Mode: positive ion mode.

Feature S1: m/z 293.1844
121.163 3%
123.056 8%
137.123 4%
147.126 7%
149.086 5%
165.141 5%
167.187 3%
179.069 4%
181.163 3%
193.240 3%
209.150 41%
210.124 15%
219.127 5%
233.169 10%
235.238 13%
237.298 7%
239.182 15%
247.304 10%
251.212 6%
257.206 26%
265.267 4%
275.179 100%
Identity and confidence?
C16H25N2O3+; most likely C16H24N2O3 as [M+H]+. No structure assigned. RT 7.1 min.

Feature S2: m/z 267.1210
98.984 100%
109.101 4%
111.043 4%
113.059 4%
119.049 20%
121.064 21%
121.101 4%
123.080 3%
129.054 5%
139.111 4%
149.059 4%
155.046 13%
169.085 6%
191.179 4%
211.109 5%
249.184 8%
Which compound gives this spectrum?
Precursor loses C6H10O4 to 121.064. By mass alone: 129.054 C6H9O3+, 121.064 C8H9O+. RT 7.6 min.

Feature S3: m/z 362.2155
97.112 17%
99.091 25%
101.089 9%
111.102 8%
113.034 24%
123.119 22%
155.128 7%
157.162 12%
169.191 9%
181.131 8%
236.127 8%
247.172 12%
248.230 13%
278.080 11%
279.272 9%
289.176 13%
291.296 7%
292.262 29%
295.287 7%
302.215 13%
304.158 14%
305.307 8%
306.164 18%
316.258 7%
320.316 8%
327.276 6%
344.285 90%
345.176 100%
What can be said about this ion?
By mass alone: 155.128 C7H15N4+, 113.034 C4H5N2O2+, 99.091 C5H11N2+. RT 7.6 min.

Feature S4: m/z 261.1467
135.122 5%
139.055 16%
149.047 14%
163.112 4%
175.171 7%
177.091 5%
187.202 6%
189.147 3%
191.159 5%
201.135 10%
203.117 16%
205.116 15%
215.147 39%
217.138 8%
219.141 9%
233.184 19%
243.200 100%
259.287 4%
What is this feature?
Tentative composition C16H21O3+. Another ion of the same compound would help confirm this. RT 8.0 min.

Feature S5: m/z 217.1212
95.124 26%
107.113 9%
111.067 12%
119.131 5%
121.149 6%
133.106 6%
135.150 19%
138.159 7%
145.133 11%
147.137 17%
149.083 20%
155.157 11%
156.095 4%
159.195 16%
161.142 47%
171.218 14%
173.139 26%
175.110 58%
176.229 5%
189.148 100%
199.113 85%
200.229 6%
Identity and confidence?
Tentative composition C14H17O2+. RT 7.4 min.

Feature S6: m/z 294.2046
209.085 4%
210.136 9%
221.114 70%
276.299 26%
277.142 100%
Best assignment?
Composition C17H28NO3+; not identified further. This scan alone may not settle the call. Much of the strong signal is not assigned to this ion. RT 8.1 min.

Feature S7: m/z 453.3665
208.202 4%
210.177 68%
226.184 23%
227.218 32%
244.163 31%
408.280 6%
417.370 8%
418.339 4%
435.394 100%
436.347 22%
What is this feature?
Tentative composition C26H49N2O4+. This scan alone may not settle the call. Much of the strong signal is not assigned to this ion. RT 6.6 min.

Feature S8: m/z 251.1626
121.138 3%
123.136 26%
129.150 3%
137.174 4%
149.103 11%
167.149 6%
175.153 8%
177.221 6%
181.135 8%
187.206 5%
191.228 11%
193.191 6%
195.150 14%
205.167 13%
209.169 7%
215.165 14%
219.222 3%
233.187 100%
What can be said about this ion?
Composition C15H23O3+; not identified further. This scan alone may not settle the call. Much of the strong signal is not assigned to this ion. RT 7.8 min.

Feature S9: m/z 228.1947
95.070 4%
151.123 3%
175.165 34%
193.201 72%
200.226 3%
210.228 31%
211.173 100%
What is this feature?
Tentative composition C13H26NO2+. Much of the strong signal is not assigned to this ion. RT 6.6 min.

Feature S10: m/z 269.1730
91.054 7% <C7H7+>
95.085 28% <C7H11+>
97.101 12% <C7H13+>
107.085 19% <C8H11+>
109.101 77% <C8H13+>
111.080 7% <C7H11O+>
111.117 10% <C8H15+>
119.085 7% <C9H11+>
121.101 20% <C9H13+>
123.080 8% <C8H11O+>
123.116 54% <C9H15+>
125.096 11% <C8H13O+>
127.111 11% <C8H15O+>
135.080 16% <C9H11O+>
135.117 20% <C10H15+>
137.096 21% <C9H13O+>
137.132 22% <C10H17+>
139.075 20% <C8H11O2+>
149.132 32% <C11H17+>
151.148 31% <C11H19+>
163.147 14% <C12H19+>
167.142 15% <C11H19O+>
177.163 7% <C13H21+ (loss of C2H4O4)>
191.142 15% <C13H19O+ (loss of C2H6O3)>
191.179 14% <C14H23+ (loss of CH2O4)>
193.158 7% <C13H21O+ (loss of C2H4O3)>
195.137 100% <C12H19O2+ (loss of C3H6O2)>
213.067 9%
Best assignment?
C15H25O4+; most likely C15H24O4 as [M+H]+. No structure assigned. Confidence 0.87. RT 8.0 min.

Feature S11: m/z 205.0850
107.049 7% <C7H7O+ (loss of C5H6O2)>
109.101 5%
121.100 7% <C9H13+ (loss of C3O3)>
123.116 3%
135.080 27% <C9H11O+ (loss of C3H2O2)>
135.116 12%
145.101 3%
147.116 5%
149.059 20% <C9H9O2+ (loss of C3H4O)>
149.096 16% <C10H13O+ (loss of C2O2)>
149.132 13%
159.080 11% <C11H11O+ (loss of CH2O2)>
159.116 3%
163.111 13%
163.147 5%
176.077 3%
177.054 16% <C10H9O3+ (loss of C2H4)>
177.090 47% <C11H13O2+ (loss of CO)>
177.127 62%
187.111 20%
187.147 7%
205.086 100% <precursor>
Annotation?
Tentative composition C12H13O3+. Confidence 0.71. RT 7.0 min.

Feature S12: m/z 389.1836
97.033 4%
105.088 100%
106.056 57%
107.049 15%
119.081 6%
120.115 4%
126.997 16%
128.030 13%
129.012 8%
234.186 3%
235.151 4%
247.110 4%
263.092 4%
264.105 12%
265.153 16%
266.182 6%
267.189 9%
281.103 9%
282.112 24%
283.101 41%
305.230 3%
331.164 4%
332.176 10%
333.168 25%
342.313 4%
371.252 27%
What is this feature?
By mass alone: 119.081 C4H11N2O2+, 107.049 C7H7O+. RT 7.5 min.

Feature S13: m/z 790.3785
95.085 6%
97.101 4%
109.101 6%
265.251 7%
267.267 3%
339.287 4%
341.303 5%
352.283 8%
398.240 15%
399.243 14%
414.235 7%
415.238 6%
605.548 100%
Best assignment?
By mass alone: 109.101 C8H13+, 95.085 C7H11+. RT 7.3 min.

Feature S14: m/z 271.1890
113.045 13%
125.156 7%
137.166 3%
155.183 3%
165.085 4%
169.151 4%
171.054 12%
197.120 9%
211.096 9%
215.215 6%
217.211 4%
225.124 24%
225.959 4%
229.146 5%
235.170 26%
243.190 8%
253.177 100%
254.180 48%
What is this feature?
Tentative composition C15H27O4+. RT 6.6 min.

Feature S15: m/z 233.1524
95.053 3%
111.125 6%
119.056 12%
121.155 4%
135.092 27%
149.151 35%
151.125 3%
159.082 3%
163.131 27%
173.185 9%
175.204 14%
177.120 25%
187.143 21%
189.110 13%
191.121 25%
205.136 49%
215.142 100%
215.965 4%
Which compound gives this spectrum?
Composition C15H21O2+; not identified further. Much of the strong signal is not assigned to this ion. RT 7.6 min.

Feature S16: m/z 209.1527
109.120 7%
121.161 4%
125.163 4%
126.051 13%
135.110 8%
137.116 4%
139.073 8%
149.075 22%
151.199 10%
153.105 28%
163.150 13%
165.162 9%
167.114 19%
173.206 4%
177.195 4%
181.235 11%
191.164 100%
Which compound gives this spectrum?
Composition C13H21O2+; not identified further. This scan alone may not settle the call. Much of the strong signal is not assigned to this ion. RT 7.5 min.

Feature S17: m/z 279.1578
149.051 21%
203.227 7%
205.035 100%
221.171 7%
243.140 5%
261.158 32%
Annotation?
Composition C16H23O4+; not identified further. This scan alone may not settle the call. Much of the strong signal is not assigned to this ion. RT 6.7 min.

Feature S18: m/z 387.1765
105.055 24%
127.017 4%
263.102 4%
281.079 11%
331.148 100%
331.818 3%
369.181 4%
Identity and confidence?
Tentative composition C20H28NaO6+. Much of the strong signal is not assigned to this ion. RT 7.8 min.

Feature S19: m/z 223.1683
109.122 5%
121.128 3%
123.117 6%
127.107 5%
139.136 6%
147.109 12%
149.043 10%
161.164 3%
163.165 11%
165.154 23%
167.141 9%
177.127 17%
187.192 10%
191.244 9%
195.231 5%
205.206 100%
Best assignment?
Tentative composition C14H23O2+. This scan alone may not settle the call. Much of the strong signal is not assigned to this ion. RT 7.0 min.

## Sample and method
Species: Homo sapiens
MS platform: LTQ Orbitrap Velos
Study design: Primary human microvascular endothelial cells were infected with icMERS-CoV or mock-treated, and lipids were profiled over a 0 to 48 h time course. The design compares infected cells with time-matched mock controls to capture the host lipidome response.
Run details: material: primary human microvascular endothelial cells; treatment: mock infection; extract: MPLEx chloroform phase (lipids); time: 48 h; method: lipidomics, positive mode, HSS T3 column, LTQ Orbitrap Velos
Dataset: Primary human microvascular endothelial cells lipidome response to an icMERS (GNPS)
